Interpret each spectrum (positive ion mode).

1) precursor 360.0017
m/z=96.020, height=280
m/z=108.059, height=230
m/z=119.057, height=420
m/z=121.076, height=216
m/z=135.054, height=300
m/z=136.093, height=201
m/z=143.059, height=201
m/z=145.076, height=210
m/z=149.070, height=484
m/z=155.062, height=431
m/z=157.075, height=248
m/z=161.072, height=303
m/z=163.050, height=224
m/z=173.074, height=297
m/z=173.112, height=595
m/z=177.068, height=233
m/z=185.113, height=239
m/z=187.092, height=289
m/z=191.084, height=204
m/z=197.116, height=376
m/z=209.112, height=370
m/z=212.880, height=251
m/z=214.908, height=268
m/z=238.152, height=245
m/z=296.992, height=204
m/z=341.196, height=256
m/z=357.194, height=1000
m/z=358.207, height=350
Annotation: Low-mass fragments fit 145.076 C9H9N2+, 121.076 C7H9N2+. RT = 1.4 min

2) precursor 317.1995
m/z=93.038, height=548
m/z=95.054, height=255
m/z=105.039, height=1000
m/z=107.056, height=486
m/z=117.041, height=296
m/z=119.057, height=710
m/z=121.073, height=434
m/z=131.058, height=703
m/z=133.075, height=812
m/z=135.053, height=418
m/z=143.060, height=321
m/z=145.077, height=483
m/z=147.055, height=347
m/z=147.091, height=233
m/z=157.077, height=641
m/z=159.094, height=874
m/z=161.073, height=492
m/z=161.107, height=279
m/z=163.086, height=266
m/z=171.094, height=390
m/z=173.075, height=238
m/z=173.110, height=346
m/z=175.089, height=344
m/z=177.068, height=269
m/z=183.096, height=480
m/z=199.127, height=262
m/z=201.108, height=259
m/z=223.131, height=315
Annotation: Low-mass fragments fit 161.107 C10H13N2+, 143.060 C9H7N2+. RT = 1.9 min

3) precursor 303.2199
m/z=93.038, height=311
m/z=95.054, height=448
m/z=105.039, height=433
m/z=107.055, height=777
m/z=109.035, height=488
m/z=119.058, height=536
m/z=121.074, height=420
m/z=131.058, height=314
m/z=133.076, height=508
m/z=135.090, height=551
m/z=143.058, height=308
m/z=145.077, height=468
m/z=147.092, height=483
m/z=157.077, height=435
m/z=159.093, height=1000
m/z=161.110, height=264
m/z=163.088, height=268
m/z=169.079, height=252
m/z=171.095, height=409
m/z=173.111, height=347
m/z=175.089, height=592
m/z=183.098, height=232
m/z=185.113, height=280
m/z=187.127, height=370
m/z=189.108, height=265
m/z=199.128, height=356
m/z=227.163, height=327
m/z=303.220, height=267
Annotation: Low-mass fragments fit 133.076 C8H9N2+. RT = 2.3 min

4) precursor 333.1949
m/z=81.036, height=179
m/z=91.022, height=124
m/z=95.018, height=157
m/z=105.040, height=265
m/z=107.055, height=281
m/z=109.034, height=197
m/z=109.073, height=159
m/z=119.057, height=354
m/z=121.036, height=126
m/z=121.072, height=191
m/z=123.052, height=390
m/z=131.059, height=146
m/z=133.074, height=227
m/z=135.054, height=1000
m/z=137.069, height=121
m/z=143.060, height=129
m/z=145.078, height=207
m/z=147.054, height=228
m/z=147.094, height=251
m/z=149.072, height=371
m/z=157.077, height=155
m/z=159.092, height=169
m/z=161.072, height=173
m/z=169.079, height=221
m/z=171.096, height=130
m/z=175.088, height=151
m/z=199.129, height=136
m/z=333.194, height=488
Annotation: Low-mass fragments fit 159.092 C10H11N2+, 143.060 C9H7N2+. RT = 2.8 min

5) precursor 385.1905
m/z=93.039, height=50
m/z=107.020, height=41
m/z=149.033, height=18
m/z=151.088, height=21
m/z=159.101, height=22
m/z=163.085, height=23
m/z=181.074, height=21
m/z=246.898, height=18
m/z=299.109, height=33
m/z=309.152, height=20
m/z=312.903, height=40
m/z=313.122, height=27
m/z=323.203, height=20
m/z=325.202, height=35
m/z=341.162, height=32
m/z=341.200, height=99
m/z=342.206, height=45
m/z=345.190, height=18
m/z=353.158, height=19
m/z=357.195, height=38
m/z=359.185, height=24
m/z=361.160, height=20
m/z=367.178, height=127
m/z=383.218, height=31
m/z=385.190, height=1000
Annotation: Precursor loses H2O to 367.178, CO to 357.195, CO2 to 341.200. Low-mass fragments fit 159.101 C8H15O3+. RT = 3.4 min

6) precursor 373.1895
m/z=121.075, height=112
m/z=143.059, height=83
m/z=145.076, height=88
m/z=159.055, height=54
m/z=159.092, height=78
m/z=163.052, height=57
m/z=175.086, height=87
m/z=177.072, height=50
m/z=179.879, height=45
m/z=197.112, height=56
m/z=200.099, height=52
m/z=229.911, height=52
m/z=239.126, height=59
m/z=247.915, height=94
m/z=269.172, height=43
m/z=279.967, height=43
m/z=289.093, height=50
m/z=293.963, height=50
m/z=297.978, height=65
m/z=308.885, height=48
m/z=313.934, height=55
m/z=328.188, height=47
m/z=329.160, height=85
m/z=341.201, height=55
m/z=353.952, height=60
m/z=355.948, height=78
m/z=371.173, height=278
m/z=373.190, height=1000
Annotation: Low-mass fragments fit 159.092 C10H11N2+, 145.076 C9H9N2+. RT = 3.6 min

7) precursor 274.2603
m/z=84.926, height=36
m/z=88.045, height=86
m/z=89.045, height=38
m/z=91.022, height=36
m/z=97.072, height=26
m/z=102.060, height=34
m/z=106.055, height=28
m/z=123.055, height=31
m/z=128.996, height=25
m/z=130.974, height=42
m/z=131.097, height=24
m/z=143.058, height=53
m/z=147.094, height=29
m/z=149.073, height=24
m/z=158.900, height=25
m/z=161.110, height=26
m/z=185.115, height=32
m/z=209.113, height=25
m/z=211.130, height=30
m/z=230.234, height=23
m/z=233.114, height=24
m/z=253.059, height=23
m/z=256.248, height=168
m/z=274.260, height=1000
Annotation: Precursor loses H2O to 256.248. RT = 3.7 min

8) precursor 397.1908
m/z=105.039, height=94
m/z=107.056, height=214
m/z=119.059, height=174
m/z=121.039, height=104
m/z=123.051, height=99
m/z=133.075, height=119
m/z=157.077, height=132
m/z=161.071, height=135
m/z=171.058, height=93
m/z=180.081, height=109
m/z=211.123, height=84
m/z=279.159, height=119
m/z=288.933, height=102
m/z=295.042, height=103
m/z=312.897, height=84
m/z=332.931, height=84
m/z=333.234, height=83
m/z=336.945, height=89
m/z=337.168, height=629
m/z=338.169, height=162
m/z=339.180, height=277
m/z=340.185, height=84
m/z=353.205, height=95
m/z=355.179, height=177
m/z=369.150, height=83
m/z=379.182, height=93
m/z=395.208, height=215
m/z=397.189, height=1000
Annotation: Precursor loses C2H2O to 355.179, C2H4O2 to 337.168. Low-mass fragments fit 121.039 C6H5N2O+. RT = 3.7 min

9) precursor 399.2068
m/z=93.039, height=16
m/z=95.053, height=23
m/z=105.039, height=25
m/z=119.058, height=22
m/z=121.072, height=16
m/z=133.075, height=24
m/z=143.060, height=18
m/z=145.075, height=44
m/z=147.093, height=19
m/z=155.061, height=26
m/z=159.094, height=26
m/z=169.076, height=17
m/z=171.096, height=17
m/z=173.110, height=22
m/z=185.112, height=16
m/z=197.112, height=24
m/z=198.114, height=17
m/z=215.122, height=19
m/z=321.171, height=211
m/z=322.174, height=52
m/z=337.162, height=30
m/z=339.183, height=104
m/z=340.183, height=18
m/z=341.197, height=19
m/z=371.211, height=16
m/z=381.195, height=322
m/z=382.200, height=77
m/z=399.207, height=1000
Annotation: Precursor loses H2O to 381.195. Low-mass fragments fit 169.076 C11H9N2+, 155.061 C10H7N2+, 143.060 C9H7N2+. RT = 3.9 min

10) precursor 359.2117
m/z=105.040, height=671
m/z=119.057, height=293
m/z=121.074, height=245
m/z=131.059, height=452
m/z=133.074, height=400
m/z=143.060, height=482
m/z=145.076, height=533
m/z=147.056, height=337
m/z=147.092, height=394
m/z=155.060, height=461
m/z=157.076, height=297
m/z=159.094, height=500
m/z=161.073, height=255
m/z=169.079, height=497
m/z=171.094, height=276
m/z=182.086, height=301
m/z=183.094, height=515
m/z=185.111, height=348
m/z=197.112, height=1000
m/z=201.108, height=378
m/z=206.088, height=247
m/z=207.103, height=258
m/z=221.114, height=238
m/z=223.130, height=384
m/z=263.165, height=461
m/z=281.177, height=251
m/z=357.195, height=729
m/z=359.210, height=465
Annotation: Low-mass fragments fit 157.076 C10H9N2+, 147.092 C9H11N2+, 145.076 C9H9N2+. RT = 3.9 min

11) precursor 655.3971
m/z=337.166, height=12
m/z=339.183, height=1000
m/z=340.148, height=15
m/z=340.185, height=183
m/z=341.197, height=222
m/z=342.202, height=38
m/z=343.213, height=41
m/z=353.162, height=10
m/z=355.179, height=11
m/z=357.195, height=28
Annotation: Tentative composition C40H56NaO6+. RT = 4.1 min

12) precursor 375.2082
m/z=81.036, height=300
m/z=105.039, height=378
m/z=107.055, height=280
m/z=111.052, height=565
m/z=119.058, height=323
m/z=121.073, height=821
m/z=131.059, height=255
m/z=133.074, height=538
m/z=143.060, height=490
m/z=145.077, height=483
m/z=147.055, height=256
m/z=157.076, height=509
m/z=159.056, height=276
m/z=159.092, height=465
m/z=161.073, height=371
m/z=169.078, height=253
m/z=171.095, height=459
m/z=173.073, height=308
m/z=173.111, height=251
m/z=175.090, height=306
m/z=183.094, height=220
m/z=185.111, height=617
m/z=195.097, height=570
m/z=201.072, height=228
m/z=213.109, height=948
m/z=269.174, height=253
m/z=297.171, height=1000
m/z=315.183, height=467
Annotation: Low-mass fragments fit 159.092 C10H11N2+, 157.076 C10H9N2+, 143.060 C9H7N2+. RT = 4.1 min

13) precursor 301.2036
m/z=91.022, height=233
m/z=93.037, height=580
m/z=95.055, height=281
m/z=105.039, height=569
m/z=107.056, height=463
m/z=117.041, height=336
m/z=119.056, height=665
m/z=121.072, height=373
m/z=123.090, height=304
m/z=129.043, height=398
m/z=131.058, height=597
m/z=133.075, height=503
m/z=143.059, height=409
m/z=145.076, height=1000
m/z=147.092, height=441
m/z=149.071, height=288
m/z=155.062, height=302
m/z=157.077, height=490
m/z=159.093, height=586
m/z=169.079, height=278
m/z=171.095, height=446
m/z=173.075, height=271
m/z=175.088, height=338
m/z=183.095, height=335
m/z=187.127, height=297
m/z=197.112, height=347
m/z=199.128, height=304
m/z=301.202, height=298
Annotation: Low-mass fragments fit 147.092 C9H11N2+, 145.076 C9H9N2+. RT = 4.2 min

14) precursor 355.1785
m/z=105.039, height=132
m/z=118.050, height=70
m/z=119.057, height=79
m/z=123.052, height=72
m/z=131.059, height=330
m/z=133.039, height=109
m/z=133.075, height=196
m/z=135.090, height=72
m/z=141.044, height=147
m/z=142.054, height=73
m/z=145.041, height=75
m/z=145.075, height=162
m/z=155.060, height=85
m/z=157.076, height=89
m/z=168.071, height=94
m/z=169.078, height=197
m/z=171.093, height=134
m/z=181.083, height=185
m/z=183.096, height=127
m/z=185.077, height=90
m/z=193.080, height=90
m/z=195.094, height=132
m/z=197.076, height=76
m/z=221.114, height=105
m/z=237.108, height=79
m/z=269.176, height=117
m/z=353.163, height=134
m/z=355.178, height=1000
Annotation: Low-mass fragments fit 157.076 C10H9N2+, 141.044 C9H5N2+, 118.050 C4H8NO3+. RT = 4.6 min

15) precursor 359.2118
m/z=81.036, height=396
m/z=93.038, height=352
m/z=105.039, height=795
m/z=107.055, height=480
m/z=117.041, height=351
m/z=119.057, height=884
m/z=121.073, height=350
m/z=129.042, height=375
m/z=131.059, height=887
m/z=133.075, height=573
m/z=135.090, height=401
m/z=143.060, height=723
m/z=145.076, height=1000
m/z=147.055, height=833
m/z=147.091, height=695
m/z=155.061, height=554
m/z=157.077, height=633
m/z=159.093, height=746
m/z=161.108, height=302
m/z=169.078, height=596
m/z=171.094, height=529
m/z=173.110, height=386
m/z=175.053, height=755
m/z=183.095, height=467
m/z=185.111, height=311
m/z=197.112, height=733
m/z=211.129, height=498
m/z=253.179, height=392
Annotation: Low-mass fragments fit 147.091 C9H11N2+, 145.076 C9H9N2+, 143.060 C9H7N2+. RT = 4.6 min

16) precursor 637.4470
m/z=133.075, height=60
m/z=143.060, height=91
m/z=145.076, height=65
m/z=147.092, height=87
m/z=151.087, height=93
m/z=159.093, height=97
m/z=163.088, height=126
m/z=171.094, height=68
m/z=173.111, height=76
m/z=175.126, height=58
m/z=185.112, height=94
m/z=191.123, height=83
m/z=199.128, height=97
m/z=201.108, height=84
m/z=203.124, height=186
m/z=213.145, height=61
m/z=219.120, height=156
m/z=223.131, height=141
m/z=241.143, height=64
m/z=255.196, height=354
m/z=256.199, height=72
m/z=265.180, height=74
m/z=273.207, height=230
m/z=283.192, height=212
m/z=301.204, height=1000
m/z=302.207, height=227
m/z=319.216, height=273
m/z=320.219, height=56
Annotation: Tentative composition C40H61O6+. Much of the strong signal is not assigned to this ion. RT = 4.7 min

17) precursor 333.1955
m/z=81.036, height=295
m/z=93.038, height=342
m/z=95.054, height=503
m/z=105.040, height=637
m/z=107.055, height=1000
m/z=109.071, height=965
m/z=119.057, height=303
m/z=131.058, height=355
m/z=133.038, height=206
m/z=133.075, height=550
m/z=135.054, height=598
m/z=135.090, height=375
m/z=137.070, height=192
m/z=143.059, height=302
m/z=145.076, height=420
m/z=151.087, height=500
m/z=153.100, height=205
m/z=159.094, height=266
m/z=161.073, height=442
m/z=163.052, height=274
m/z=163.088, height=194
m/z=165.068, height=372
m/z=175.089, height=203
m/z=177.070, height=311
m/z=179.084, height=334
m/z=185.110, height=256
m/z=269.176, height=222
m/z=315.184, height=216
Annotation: Precursor loses H2O to 315.184. Low-mass fragments fit 151.087 C8H11N2O+, 145.076 C9H9N2+. RT = 4.8 min

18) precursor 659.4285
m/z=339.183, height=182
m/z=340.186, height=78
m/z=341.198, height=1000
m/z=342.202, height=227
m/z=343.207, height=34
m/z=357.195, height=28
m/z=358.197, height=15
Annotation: Tentative composition C40H60NaO6+. This ion alone may not settle the call. RT = 4.8 min

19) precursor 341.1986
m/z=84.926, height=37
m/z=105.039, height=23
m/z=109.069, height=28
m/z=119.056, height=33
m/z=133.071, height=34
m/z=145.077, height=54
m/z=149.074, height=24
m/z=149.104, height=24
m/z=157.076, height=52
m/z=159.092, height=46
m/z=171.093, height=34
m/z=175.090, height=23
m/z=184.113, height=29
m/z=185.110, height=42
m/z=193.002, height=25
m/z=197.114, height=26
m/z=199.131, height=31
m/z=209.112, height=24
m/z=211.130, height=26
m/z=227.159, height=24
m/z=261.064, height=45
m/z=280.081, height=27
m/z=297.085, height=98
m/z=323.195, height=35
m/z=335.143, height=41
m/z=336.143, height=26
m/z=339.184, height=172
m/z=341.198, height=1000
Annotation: Low-mass fragments fit 159.092 C10H11N2+, 157.076 C10H9N2+. RT = 4.9 min

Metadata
Species: Lobophytum sp.
MS platform: maXis
Material: soft coral extract
Data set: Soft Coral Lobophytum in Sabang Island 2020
Tags: Soft Coral, Diterpene, Cembranoids
MassIVE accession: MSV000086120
